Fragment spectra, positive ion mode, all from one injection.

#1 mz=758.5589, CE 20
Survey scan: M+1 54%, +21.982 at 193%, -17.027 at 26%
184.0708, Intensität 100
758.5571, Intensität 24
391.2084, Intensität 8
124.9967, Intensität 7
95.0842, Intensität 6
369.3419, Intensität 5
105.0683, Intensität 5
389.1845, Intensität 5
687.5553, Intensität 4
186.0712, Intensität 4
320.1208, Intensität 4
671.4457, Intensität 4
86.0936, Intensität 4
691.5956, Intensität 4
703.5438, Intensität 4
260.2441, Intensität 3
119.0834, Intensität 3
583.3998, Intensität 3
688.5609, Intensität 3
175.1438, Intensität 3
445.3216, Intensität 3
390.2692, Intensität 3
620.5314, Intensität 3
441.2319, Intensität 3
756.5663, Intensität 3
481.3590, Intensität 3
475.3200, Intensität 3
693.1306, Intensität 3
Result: Ion C42H81NO8P+, likely [M+H]+ of C42H80NO8P; structure open. Eluted at 20.9 min.

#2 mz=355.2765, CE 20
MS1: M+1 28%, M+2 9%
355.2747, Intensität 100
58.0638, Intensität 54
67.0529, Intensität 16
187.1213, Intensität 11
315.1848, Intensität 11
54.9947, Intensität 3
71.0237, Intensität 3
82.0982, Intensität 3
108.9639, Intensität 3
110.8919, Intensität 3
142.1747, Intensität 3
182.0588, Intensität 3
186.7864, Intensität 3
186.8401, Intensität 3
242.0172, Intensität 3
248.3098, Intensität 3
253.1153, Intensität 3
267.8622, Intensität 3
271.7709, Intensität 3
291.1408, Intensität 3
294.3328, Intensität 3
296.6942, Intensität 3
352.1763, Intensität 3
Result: Small ions: 71.0237 C2H3N2O+, 58.0638 C3H8N+. Candidate ion formulas, none certain: C20H39N2OS+ (39% of fragment height). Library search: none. Eluted at 20.9 min.

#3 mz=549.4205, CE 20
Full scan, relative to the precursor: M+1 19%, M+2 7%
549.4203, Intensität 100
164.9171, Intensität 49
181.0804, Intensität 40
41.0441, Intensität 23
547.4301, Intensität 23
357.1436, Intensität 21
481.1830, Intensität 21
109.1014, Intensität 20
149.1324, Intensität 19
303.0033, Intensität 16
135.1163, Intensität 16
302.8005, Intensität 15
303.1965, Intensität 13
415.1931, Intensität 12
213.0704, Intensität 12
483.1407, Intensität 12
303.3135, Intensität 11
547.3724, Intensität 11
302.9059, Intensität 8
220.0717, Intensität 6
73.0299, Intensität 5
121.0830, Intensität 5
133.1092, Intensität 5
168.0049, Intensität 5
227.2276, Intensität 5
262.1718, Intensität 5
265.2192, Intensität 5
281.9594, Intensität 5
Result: Small ions: 149.1324 C11H17+, 109.1014 C8H13+, 73.0299 C3H5O2+. No confident formula. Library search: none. Eluted at 20.9 min.

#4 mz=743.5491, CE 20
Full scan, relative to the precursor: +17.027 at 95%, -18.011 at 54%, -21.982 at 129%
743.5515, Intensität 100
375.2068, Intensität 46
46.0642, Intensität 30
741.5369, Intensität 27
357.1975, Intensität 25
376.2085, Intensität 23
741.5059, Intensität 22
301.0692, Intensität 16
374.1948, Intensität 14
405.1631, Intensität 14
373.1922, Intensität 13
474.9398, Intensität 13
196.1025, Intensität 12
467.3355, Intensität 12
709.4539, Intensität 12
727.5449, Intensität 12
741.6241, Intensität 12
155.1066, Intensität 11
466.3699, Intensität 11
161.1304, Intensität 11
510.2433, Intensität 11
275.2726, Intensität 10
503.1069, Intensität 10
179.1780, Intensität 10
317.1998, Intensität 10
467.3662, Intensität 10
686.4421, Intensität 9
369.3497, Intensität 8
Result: Small ions: 46.0642 C2H8N+. No confident formula. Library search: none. Eluted at 20.9 min.

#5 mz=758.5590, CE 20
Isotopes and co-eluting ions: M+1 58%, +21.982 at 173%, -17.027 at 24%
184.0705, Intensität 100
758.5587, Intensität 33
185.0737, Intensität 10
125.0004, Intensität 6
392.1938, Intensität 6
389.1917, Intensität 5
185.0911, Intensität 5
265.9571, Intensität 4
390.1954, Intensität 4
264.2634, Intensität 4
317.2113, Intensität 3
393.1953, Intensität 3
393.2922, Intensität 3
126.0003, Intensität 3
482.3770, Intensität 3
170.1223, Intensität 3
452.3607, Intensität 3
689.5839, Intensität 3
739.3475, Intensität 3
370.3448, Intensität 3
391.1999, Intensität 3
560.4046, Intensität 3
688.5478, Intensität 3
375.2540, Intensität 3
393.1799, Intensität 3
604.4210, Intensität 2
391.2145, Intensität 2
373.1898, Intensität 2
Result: Fragments: 185.0911 C6H18O4P+, 184.0705 C5H15NO4P+, 125.0004 C2H6O4P+. Likely the lipid PC 34:2 (C42H80NO8P, [M+H]+). Eluted at 20.9 min.

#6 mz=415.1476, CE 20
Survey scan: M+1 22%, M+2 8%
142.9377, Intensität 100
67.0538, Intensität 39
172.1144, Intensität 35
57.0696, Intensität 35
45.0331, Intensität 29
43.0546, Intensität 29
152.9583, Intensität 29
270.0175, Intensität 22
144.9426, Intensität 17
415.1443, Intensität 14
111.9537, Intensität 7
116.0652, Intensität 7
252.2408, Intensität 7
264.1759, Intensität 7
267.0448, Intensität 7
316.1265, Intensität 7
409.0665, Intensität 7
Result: Small ions: 57.0696 C4H9+, 45.0331 C2H5O+, 43.0546 C3H7+. No confident formula. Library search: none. Eluted at 20.9 min.

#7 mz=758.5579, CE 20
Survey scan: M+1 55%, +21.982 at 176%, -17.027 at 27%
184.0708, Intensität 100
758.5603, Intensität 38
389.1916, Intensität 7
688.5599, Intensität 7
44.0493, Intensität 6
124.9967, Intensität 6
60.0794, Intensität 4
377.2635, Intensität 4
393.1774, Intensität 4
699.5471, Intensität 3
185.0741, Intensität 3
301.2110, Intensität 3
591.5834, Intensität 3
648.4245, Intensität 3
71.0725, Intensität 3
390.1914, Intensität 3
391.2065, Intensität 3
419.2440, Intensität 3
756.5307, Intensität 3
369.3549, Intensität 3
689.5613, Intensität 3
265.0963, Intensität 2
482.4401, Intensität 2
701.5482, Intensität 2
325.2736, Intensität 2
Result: Fragments: 688.5599 C39H79NO6P+, 184.0708 C5H15NO4P+, 60.0794 C3H10N+, 44.0493 C2H6N+. Ion C42H81NO8P+, likely [M+H]+ of C42H80NO8P; structure open. Likely class: Glycerophospholipids. Eluted at 20.9 min.

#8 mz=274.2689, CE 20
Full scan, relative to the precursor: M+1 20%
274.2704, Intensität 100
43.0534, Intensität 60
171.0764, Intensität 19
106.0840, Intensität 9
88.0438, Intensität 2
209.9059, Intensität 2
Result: Composition C16H36NO2+; not identified further. This scan alone may not settle the call. Eluted at 20.9 min.
Structure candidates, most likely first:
- Lauryldiethanolamine, CCCCCCCCCCCCN(CCO)CCO as [M+H]+ (0.18)
- Palmitic acid, CCCCCCCCCCCCCCCC(=O)O as [M+NH4]+ (0.06)
- none of these (0.76)

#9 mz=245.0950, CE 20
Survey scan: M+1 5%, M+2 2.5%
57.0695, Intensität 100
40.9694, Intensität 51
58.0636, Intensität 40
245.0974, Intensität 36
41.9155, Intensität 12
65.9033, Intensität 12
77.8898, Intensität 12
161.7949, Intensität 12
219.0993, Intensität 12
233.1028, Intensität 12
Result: Small ions: 58.0636 C3H8N+, 57.0695 C4H9+. No confident formula. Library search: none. Eluted at 20.9 min.

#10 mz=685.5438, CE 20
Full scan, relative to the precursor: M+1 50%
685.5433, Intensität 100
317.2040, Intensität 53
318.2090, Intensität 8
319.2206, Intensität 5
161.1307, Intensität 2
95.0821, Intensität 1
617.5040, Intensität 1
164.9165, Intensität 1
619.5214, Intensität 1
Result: Assigned ions: 319.2206 C18H32NaO3+, 317.2040 C18H30NaO3+. Ion C45H74NaO3+, likely [M+Na]+ of C45H74O3; structure open. Eluted at 20.9 min.

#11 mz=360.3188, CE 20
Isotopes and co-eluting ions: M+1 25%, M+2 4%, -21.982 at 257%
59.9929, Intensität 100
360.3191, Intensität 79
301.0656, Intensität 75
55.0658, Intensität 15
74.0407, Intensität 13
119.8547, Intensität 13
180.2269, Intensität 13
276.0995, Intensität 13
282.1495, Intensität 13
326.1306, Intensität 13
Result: Composition C22H43NNaO+; not identified further. Another ion of the same compound would help confirm this. Eluted at 20.9 min.

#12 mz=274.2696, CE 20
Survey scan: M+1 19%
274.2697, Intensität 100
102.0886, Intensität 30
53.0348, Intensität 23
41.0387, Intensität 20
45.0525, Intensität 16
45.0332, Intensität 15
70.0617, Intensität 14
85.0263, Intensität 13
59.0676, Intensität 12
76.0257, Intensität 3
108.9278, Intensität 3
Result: Best ion formula, uncertain: C16H36NO2+. This scan alone may not settle the call. Eluted at 20.9 min.

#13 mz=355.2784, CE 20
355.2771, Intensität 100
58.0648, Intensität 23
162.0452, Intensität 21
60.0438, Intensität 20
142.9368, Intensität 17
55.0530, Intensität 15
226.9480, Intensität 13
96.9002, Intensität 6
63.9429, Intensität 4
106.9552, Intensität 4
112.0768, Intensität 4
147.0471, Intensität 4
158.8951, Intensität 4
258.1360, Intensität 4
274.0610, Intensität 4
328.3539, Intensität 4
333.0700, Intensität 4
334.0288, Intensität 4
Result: Small ions: 112.0768 C6H10NO+, 60.0438 C2H6NO+, 58.0648 C3H8N+, 55.0530 C4H7+. No confident formula. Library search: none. Eluted at 20.9 min.

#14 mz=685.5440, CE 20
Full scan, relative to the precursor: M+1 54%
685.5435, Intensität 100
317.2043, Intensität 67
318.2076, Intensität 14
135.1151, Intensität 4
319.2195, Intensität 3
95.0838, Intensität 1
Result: Fragments: 319.2195 C18H32NaO3+, 317.2043 C18H30NaO3+. Likely the lipid CE 18:3;O (C45H74O3, [M+Na]+). Eluted at 20.9 min.

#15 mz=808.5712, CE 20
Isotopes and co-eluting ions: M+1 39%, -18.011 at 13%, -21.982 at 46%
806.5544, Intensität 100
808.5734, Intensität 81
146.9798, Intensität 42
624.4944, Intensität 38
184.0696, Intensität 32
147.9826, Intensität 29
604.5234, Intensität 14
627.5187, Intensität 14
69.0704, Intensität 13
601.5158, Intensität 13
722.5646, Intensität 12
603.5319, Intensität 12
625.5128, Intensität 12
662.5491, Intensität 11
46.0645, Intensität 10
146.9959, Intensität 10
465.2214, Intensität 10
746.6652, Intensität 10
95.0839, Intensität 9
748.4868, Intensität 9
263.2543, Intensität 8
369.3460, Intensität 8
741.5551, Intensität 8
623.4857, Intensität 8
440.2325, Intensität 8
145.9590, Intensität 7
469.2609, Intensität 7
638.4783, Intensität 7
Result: Best ion formula, uncertain: C44H84NNaO8P+. Another ion of the same compound would help confirm this. Eluted at 20.9 min.

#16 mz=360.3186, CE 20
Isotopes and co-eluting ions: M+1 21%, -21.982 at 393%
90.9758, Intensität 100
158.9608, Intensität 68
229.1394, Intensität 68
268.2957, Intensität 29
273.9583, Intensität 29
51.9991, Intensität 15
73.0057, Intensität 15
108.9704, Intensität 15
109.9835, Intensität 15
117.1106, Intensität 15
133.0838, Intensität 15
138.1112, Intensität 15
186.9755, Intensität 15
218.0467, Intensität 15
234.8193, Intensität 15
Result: Best ion formula, uncertain: C22H43NNaO+. Another ion of the same compound would help confirm this. Eluted at 20.9 min.

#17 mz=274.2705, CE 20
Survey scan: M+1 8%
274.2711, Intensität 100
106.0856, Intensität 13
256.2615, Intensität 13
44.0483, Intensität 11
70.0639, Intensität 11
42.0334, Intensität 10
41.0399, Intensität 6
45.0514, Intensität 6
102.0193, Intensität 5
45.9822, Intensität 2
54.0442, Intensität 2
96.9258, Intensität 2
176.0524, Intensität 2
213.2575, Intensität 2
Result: Losses from the precursor: H2O to 256.2615. Composition C16H36NO2+; not identified further. This scan alone may not settle the call. Eluted at 20.9 min.

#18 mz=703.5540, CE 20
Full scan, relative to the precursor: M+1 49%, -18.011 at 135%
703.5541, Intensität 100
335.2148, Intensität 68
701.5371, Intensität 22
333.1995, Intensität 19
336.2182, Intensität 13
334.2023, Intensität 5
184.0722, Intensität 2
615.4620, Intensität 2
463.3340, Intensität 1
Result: Ion C45H76NaO4+, likely [M+Na]+ of C45H76O4; structure open. This scan alone may not settle the call. Eluted at 20.9 min.

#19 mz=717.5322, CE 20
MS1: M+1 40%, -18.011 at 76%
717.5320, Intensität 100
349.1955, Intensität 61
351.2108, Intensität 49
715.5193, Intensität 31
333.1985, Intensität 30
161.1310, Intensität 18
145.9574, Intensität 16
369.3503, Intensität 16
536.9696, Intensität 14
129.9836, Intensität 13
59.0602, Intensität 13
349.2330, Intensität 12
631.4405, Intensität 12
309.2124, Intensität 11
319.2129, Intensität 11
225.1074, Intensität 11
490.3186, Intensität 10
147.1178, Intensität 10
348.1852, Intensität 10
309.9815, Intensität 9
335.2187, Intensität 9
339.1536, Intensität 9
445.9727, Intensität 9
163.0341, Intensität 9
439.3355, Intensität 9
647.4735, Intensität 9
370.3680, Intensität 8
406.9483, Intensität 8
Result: Small ions: 59.0602 C2H7N2+. No confident formula. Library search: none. Eluted at 20.9 min.

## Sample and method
Source: Homo sapiens
Acquired on: Bruker TIMS tof MS
This injection: material: urine; extract: FASP filtrate; sample source: Urine; factor: Metabolite peak Area; chromatography: Reversed phase; Bruker Intensity Solo 1.8 C18-2 (2.1 × 100 mm 1.8 μm 90 Å)
Title: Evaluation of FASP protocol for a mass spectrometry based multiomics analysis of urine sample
